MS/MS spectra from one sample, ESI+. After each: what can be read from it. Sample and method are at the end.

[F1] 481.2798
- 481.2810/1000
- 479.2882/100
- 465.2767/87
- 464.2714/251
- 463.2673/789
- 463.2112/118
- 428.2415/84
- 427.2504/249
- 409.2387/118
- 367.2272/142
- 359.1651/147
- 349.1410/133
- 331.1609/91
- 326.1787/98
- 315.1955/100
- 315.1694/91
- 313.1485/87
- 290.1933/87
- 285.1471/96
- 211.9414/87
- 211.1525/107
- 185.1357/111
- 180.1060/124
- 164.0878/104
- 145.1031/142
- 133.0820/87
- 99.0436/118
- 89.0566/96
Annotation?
Tentative composition C26H41O8+. A better scan would help confirm this. It comes off at 232 s.

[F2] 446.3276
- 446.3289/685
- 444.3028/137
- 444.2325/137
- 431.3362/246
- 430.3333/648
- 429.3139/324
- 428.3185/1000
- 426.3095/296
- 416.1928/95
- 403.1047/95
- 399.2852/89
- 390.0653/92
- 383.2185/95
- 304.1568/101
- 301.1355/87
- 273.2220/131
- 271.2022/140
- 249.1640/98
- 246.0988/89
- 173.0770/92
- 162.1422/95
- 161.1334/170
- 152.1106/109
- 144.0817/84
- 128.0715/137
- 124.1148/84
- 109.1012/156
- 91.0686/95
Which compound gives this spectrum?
Ion formula C27H44NO4+; adduct and structure open. A better scan would help confirm this. It comes off at 233 s.

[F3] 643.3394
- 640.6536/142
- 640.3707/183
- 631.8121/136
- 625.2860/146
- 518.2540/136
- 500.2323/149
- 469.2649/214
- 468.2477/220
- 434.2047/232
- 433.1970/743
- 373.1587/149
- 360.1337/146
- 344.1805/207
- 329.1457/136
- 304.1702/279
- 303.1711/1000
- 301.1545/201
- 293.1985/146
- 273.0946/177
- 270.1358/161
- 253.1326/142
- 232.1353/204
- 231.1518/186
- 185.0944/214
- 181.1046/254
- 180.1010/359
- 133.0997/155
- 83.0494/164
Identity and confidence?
Small ions: 83.0494 C5H7O+. It comes off at 233 s.

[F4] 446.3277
- 446.3264/183 precursor
- 443.8649/77
- 431.3331/89
- 430.3339/423
- 429.3226/178
- 428.3172/1000 C27H42NO3+ loss of H2O
- 426.3002/120
- 400.4186/51
- 382.2262/56
- 376.1114/51
- 358.1022/66
- 326.9114/58
- 323.2155/51
- 303.1841/66
- 296.9834/58
- 293.1948/69
- 276.1298/61
- 269.1797/92
- 256.2259/51 C15H30NO2+ loss of C12H14O2
- 188.0773/59
- 168.0964/71
- 139.9689/66
- 135.1035/51
- 131.0835/74
- 128.0717/49
- 116.0687/54
- 86.0972/105 C5H12N+
- 83.0851/48 C6H11+
Which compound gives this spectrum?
Tentative composition C27H44NO4+. A better scan would help confirm this. (p = 0.71). It comes off at 234 s.

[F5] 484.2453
- 484.2437/547 precursor
- 482.7090/51
- 482.2358/86
- 481.2029/39
- 478.7854/42
- 473.7211/34
- 456.2550/48
- 445.5397/33
- 360.1664/227
- 359.1626/1000
- 359.1175/45
- 343.1096/38
- 340.6796/45
- 331.1682/111
- 330.1529/47
- 299.1414/42 C22H19O+ loss of C5H11N7O
- 281.1372/40
- 275.1717/35
- 272.1461/64
- 271.1423/100
- 233.1993/32
- 230.1227/34
- 225.1285/35
- 219.1019/33
- 211.1243/49
- 171.1091/36
- 165.0866/36
- 127.0960/39
Identity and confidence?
Tentative composition C27H30N7O2+. (p = 0.57). It comes off at 236 s.

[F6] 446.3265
- 446.3279/83 precursor
- 444.2336/42
- 434.6867/32
- 431.3320/68
- 431.2497/38
- 430.3309/488
- 429.3214/325
- 428.3174/1000 C27H42NO3+ loss of H2O
- 426.2987/95
- 425.7405/31
- 415.0750/36
- 410.3055/34
- 383.6995/36
- 327.7543/33
- 271.2086/37
- 253.1630/33
- 239.1479/32
- 226.1763/36
- 195.0831/31
- 180.8963/31
- 173.0948/33
- 166.0902/46
- 161.1333/105
- 154.9230/35
- 133.0805/32
- 128.0682/73
- 126.0943/61
- 102.0515/45
Annotation?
Ion formula C27H44NO4+; adduct and structure open. A better scan would help confirm this. (p = 0.95). It comes off at 236 s.

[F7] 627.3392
- 627.3474/172
- 625.3434/104
- 625.2196/86
- 625.0309/135
- 624.0311/1000
- 622.0518/90
- 609.3312/304
- 484.2477/88 C31H34NO4+ loss of C2H13N3O4
- 480.0074/93
- 318.1561/83
- 309.1865/135
- 294.1845/154 C20H24NO+
- 293.1865/432 C16H25N2O3+
- 292.1791/83 C19H22N3+
- 291.1721/809
- 275.1716/182 C11H23N4O4+
- 275.1413/158
- 273.1602/219 C16H21N2O2+
- 259.1488/100 C20H19+
- 231.1512/97
- 215.1246/102
- 168.1006/154 C9H14NO2+
- 166.0863/125 C9H12NO2+
- 164.0750/104
- 150.0915/101 C9H12NO+
- 148.0743/112 C7H8N4+•
- 89.0599/81
- 83.0502/90
Annotation?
Tentative composition C33H47N4O8+. (p = 0.57). It comes off at 237 s.

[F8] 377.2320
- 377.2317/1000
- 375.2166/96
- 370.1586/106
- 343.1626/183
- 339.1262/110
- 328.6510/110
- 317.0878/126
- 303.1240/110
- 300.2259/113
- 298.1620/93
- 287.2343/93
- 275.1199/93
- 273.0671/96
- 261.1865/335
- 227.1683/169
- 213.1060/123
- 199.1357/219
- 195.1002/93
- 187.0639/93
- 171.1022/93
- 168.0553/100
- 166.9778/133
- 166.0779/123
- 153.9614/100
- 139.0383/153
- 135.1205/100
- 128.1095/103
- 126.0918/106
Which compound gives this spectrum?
Ion formula C22H33O5+; adduct and structure open. A better scan would help confirm this. It comes off at 238 s.

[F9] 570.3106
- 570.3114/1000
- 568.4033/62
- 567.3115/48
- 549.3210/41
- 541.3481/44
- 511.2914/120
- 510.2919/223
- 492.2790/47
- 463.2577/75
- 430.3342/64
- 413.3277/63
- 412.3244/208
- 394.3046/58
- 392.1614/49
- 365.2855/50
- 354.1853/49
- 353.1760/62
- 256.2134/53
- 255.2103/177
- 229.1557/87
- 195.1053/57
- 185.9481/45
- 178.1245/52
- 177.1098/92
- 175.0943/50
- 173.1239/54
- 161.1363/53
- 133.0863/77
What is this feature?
Tentative composition C29H48NO8S+. A better scan would help confirm this. It comes off at 238 s.

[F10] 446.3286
- 446.3239/153 precursor
- 444.2469/43
- 439.9815/28
- 430.3375/49
- 430.2687/41
- 429.3208/302
- 428.3166/1000 C27H42NO3+ loss of H2O
- 426.2833/50
- 410.3076/26
- 402.1150/26
- 399.2249/26
- 335.1937/30
- 332.1582/25
- 311.2371/25
- 305.1959/27
- 287.2462/25
- 274.1016/30
- 271.2116/57
- 248.1675/28
- 181.1093/30
- 177.1176/39
- 161.1321/32
- 140.1132/27
- 138.0798/25
- 128.0709/64 C6H10NO2+
- 121.1054/25
- 121.0619/56
- 120.0810/34
Which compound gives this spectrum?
Tentative composition C27H44NO4+. (p = 0.73). It comes off at 239 s.

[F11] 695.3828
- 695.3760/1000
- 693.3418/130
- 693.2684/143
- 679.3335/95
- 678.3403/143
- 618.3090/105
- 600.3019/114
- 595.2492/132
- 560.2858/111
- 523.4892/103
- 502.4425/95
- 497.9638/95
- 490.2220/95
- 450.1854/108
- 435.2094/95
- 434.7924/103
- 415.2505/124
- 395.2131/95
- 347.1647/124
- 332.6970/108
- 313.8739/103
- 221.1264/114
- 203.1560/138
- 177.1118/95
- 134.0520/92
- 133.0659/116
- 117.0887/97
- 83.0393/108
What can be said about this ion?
Tentative composition C31H60NaO15+. Another ion of the same compound would help confirm this. It comes off at 239 s.

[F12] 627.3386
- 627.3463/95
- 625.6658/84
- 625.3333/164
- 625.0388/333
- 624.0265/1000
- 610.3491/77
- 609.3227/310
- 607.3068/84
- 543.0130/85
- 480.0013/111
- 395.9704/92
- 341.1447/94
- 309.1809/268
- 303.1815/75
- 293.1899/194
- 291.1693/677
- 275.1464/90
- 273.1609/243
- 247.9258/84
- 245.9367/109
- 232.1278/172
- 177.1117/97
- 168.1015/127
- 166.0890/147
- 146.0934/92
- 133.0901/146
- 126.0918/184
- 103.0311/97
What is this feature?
Tentative composition C33H47N4O8+. A better scan would help confirm this. It comes off at 240 s.

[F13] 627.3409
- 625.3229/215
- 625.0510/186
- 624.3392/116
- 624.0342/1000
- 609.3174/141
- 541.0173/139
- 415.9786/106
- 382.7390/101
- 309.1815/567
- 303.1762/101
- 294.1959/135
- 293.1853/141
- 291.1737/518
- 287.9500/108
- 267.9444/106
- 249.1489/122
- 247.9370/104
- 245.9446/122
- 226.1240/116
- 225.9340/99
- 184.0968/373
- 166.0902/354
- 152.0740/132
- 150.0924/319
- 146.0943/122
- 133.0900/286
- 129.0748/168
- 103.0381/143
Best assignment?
Tentative composition C33H47N4O8+. A better scan would help confirm this. It comes off at 240 s.

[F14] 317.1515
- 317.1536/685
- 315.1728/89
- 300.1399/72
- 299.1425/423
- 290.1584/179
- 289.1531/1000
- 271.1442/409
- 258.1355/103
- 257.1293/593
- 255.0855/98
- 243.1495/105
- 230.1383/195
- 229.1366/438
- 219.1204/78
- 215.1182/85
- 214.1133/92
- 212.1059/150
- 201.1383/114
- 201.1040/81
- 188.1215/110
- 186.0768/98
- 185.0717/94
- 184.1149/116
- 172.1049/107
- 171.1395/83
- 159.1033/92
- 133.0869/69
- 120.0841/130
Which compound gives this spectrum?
Mass differences fit CH2O2 to 271.1442, C2H4O2 to 257.1293, C2H2O3 to 243.1495. It comes off at 241 s.

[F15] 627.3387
- 627.3376/147 precursor
- 625.3298/136
- 625.0221/145
- 624.0318/1000
- 623.0353/70
- 610.2739/67
- 415.9792/77
- 396.1927/69
- 332.1693/64 C15H26NO7+
- 309.1823/398
- 302.1562/88 C9H24N3O8+
- 301.1572/85 C22H21O+
- 299.1466/93
- 297.1223/70 C17H17N2O3+
- 293.1859/180 C16H25N2O3+
- 292.1760/78 C13H26NO6+
- 291.1691/384 C16H23N2O3+
- 267.9422/121
- 257.1263/63 C15H17N2O2+
- 215.1278/103
- 184.0983/314 C12H12N2+•
- 168.1011/122 C9H14NO2+
- 166.0874/211
- 150.0908/213 C9H12NO+
- 133.0860/78
- 126.0943/80
- 102.0710/81
- 89.0594/154
What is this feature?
Ion C33H47N4O8+, likely [M+H]+ of C33H46N4O8; structure open. Class: Tetrapyrroles and derivatives. A better scan would help confirm this. (p = 0.77). It comes off at 241 s.

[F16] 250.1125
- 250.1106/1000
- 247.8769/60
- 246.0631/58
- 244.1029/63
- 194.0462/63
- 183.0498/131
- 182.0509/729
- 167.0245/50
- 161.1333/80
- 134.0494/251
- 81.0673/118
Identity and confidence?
Tentative composition C11H16N5S+. A better scan would help confirm this. It comes off at 241 s.

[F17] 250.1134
- 250.1130/1000 precursor
- 233.1189/32
- 221.7434/53
- 205.0697/52
- 199.1198/44
- 197.1331/36
- 194.0512/105
- 186.1068/36
- 185.8082/45
- 185.0511/30
- 182.0502/797 C6H8N5S+ loss of C5H8
- 168.0312/32
- 165.0255/48
- 154.9669/42
- 151.1145/30
- 146.0676/39
- 134.0470/130
- 115.0392/32
- 114.9466/39
- 107.0799/41
- 96.0707/32
What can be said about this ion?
Tentative composition C11H16N5S+. A better scan would help confirm this. (p = 0.73). It comes off at 242 s.
Chance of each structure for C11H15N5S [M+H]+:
  N-(3-methylbut-2-enyl)-2-methylsulfanyl-7H-purin-6-amine, CSc1nc(NCC=C(C)C)c2[nH]cnc2n1, p=0.17
  not listed, p=0.83

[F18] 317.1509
- 317.1485/539 precursor
- 315.1677/114
- 315.1282/108
- 301.1477/117
- 301.1077/102
- 299.1376/483 C17H19N2O3+ loss of H2O
- 289.1590/1000
- 288.1326/98
- 286.9853/95
- 271.1508/323
- 257.1292/366 C15H17N2O2+ loss of C2H4O2
- 256.1382/108
- 255.1474/102 C16H19N2O+ loss of CH2O3
- 230.1309/332 C15H18O2+•
- 229.1342/788 C14H17N2O+ loss of C3H4O3
- 216.1257/108 C13H16N2O+•
- 214.1069/129 C10H16NO4+ loss of C7H5N
- 214.0806/92
- 201.1340/209
- 199.1002/102
- 197.0856/95
- 179.0850/126 C14H11+ loss of C3H10N2O4
- 174.0901/129 C11H12NO+ loss of C6H9NO3
- 172.1003/154
- 166.0896/151
- 152.0723/277
- 141.1273/120 C9H17O+ loss of C8H4N2O3
- 134.0602/194 C8H8NO+ loss of C9H13NO3
Best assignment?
Ion C17H21N2O4+, likely [M+H]+ of C17H20N2O4; structure open. A better scan would help confirm this. (p = 0.86). It comes off at 242 s.

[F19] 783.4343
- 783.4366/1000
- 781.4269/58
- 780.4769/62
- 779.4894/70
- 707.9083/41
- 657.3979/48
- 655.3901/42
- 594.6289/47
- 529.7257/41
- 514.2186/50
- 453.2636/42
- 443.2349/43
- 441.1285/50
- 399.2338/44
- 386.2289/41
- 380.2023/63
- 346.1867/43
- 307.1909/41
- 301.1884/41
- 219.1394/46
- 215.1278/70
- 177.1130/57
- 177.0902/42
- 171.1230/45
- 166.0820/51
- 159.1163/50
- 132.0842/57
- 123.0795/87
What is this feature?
Ion formula C35H68NaO17+; adduct and structure open. Another ion of the same compound would help confirm this. It comes off at 242 s.

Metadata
Organism or sample type: Homo sapiens
MS platform: maXis
Study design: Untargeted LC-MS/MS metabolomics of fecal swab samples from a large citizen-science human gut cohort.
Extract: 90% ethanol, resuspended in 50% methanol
Clinical group: unhealthy (not otherwise specified)
Material: feces
Data set: AmericanGut3K dataset
